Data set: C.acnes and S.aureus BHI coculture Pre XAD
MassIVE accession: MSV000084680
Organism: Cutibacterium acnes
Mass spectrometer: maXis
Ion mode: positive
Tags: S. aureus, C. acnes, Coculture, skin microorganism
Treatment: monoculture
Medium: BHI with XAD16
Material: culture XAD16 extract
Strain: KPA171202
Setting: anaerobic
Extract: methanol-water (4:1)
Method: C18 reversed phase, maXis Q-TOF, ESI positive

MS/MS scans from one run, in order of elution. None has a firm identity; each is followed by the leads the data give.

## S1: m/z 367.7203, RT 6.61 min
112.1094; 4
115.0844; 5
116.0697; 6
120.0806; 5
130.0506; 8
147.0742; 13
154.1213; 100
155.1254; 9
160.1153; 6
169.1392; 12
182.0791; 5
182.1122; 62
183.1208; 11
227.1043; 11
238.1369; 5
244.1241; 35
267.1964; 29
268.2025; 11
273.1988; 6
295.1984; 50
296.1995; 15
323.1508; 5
Fragments with one fitting formula: 130.0506 C5H8NO3+, 116.0697 C5H10NO2+.

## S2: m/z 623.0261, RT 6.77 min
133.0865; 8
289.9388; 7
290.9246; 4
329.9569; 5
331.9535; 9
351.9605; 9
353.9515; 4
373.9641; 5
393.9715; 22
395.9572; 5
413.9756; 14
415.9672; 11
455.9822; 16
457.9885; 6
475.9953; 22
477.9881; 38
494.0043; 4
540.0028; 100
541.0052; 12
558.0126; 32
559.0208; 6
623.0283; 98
Reads as inorganic or metal-containing ion.

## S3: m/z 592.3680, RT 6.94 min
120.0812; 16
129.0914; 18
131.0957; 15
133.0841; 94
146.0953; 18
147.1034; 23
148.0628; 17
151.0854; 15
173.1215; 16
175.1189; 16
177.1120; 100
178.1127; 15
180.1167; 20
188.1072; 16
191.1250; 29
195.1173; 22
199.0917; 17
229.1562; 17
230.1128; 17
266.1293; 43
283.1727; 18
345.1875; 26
Ion formula probably C29H54NO11+. The call may need more than this one scan.

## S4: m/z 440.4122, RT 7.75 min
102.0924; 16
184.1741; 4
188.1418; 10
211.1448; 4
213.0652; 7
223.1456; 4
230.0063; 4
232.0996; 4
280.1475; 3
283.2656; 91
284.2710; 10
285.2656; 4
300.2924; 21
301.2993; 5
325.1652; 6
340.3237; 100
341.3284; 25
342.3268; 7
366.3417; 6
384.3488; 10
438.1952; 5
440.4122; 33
Ion formula probably C27H54NO3+. This scan alone may not settle the call.

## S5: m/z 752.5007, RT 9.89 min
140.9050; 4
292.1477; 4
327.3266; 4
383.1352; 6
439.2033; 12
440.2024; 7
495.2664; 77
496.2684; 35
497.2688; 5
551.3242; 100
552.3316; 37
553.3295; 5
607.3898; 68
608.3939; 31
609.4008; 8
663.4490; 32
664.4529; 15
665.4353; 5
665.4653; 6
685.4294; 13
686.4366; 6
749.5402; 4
Ranked ion formulas (unconfirmed): C45H71NO6P+ 0.09.
